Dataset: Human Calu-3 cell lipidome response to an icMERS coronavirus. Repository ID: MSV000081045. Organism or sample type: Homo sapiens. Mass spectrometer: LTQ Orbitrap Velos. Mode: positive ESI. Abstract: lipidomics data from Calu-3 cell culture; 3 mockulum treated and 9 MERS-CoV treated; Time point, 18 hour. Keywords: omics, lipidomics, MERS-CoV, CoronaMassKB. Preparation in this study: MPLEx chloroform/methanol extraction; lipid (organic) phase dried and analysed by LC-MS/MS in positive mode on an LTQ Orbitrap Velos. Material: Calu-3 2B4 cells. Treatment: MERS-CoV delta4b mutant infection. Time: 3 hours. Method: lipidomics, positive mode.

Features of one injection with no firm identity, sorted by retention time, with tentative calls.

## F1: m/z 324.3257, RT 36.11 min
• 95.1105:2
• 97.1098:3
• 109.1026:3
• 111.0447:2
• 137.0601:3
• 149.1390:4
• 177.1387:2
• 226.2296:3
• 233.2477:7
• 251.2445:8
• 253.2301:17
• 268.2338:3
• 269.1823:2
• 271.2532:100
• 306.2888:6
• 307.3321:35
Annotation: Composition C21H42NO+; not identified further. This scan alone may not settle the call.

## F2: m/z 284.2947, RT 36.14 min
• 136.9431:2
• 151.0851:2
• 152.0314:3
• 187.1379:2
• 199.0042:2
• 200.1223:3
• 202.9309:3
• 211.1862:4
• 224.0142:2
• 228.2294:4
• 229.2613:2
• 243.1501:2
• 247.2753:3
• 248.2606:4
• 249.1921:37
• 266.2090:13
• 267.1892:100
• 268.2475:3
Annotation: Best ion formula, uncertain: C18H38NO+. This scan alone may not settle the call.

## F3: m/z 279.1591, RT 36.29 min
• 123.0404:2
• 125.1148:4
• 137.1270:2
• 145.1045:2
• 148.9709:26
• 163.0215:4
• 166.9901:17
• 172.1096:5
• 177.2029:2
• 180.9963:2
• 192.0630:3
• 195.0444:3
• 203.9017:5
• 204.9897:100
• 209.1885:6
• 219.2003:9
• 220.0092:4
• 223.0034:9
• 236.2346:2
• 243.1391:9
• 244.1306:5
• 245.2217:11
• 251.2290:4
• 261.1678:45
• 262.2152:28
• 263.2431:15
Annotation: Best ion formula, uncertain: C16H23O4+. This scan alone may not settle the call. Much of the strong signal is not assigned to this ion.

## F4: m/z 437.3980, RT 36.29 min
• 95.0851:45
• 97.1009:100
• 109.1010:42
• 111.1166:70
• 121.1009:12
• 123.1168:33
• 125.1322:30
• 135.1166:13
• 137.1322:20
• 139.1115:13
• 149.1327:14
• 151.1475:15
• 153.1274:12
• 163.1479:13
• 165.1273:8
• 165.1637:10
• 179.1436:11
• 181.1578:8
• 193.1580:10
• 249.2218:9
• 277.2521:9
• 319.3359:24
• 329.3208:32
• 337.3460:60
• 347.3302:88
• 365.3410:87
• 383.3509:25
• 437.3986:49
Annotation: Best ion formula, uncertain: C28H53O3+. (p = 0.72).
Peak assignments: 437.3986 C28H53O3+ precursor | 383.3509 C24H47O3+ loss of C4H6 | 365.3410 C24H45O2+ loss of C4H8O | 347.3302 C24H43O+ loss of C4H10O2 | 337.3460 C23H45O+ loss of C5H8O2 | 319.3359 C23H43+ loss of C5H10O3 | 277.2521 C19H33O+ loss of C9H20O2 | 249.2218 C17H29O+ loss of C11H24O2 | 193.1580 C13H21O+ | 181.1578 C12H21O+ | 179.1436 C12H19O+ | 165.1637 C12H21+ | 165.1273 C11H17O+ | 163.1479 C12H19+ | 153.1274 C10H17O+ | 151.1475 C11H19+ | 149.1327 C11H17+ | 139.1115 C9H15O+ | 137.1322 C10H17+ | 135.1166 C10H15+ | 125.1322 C9H17+ | 123.1168 C9H15+ | 121.1009 C9H13+ | 111.1166 C8H15+ | 109.1010 C8H13+ | 97.1009 C7H13+ | 95.0851 C7H11+

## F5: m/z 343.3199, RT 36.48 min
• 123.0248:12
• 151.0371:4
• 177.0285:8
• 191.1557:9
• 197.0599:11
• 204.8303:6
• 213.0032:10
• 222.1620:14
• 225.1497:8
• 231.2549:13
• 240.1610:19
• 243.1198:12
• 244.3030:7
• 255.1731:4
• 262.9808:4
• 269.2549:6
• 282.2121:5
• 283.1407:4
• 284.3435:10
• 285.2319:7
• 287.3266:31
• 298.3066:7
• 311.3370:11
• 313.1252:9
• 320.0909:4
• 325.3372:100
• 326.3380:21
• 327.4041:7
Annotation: Best ion formula, uncertain: C21H43O3+.

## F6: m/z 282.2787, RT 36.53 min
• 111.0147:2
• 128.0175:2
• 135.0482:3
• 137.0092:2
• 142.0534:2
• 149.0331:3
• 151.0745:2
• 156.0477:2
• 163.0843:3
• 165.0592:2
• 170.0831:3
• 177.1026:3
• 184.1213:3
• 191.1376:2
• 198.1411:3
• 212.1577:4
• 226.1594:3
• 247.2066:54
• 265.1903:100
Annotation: Best ion formula, uncertain: C18H36NO+. Much of the strong signal is not assigned to this ion.

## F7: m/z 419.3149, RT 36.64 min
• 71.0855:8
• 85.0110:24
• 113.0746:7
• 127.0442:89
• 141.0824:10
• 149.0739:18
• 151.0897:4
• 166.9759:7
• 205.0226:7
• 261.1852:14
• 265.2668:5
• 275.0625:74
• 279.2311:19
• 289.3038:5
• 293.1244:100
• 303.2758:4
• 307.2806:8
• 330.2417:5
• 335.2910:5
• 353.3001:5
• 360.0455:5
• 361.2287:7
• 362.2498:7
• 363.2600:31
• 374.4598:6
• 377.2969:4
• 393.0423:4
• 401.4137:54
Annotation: Best ion formula, uncertain: C26H43O4+. Much of the strong signal is not assigned to this ion.

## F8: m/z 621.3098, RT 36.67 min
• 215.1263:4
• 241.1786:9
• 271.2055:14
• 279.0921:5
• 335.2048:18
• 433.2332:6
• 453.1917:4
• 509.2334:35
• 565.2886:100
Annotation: Composition C33H51O7P2+; not identified further. This scan alone may not settle the call.

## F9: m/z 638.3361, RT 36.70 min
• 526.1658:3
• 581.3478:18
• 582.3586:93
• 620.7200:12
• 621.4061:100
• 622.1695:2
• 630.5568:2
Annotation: Best ion formula, uncertain: C33H54NO7P2+. This ion alone may not settle the call. Much of the strong signal is not assigned to this ion.

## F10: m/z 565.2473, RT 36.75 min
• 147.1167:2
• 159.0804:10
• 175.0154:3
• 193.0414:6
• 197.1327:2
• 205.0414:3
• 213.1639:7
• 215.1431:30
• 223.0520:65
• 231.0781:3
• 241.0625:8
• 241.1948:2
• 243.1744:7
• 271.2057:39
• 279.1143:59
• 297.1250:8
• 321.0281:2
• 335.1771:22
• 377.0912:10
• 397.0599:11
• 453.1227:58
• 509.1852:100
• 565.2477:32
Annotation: Best ion formula, uncertain: C29H43O7P2+. (p = 0.58).
Peak assignments: 565.2477 C29H43O7P2+ precursor | 509.1852 C25H35O7P2+ loss of C4H8 | 453.1227 C21H27O7P2+ loss of C8H16 | 397.0599 C17H19O7P2+ loss of C12H24 | 377.0912 C15H23O7P2+ loss of C14H20 | 335.1771 C19H28O3P+ | 297.1250 C15H22O4P+ | 279.1143 C15H20O3P+ | 271.2057 C19H27O+ | 243.1744 C17H23O+ | 241.0625 C11H14O4P+ | 223.0520 C11H12O3P+ | 215.1431 C15H19O+ | 213.1639 C16H21+ | 159.0804 C11H11O+

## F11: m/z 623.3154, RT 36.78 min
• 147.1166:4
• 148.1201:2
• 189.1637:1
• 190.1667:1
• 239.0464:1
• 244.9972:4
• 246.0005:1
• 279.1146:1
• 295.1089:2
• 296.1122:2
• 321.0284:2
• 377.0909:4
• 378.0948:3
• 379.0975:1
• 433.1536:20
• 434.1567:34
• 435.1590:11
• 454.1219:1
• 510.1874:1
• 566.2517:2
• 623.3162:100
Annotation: Best ion formula, uncertain: C33H51O7P2+. The selected precursor is its M+2 isotope peak.

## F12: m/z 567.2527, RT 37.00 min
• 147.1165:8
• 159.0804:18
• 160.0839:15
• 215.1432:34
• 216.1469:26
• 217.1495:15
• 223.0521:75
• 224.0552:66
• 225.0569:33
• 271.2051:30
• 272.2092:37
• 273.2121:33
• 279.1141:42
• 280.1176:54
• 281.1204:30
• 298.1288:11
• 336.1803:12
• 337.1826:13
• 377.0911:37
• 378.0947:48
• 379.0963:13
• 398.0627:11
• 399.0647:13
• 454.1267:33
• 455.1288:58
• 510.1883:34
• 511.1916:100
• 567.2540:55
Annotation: Losses from the precursor: C4H8 to 511.1916. By mass alone: 147.1165 C11H15+.

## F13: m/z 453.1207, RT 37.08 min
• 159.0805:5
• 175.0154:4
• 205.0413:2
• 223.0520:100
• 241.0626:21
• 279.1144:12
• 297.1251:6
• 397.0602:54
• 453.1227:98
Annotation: Losses from the precursor: C4H8 to 397.0602. Tentative formulas, best first: C21H27O7P2+ 0.15.

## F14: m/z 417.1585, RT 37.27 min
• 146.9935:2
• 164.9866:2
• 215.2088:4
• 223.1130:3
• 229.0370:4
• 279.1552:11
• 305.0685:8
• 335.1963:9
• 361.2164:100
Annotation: Best ion formula, uncertain: C19H31O6P2+. This scan alone may not settle the call. Much of the strong signal is not assigned to this ion.

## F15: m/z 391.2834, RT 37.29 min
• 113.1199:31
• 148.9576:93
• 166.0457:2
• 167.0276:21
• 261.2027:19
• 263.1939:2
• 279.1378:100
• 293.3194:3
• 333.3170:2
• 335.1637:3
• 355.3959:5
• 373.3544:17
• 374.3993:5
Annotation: Best ion formula, uncertain: C24H39O4+. This scan alone may not settle the call. Much of the strong signal is not assigned to this ion.

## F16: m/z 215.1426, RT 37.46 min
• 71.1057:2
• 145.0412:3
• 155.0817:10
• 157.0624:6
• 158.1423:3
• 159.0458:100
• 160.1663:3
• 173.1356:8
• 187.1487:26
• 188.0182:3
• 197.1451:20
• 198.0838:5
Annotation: Losses from the precursor: CO to 187.1487.

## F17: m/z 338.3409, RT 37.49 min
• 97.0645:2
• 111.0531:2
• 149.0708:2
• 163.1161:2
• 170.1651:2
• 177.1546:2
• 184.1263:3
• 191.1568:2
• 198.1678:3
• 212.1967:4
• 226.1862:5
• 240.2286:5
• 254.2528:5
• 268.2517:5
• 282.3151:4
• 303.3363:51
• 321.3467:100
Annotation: Composition C22H44NO+; not identified further. This scan alone may not settle the call. Much of the strong signal is not assigned to this ion.

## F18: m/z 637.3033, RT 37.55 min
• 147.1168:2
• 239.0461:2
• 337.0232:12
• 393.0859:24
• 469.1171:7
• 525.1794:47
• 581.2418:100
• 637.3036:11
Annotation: Losses from the precursor: C4H8 to 581.2418. Tentative formulas, best first: C27H50NaO15+ 0.19.

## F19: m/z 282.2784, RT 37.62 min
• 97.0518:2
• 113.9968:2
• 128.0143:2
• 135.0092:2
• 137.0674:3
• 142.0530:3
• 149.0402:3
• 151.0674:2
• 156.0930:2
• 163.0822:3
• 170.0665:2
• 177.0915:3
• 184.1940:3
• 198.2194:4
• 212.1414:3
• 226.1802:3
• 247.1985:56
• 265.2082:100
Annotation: Composition C18H36NO+; not identified further. This scan alone may not settle the call. Much of the strong signal is not assigned to this ion.
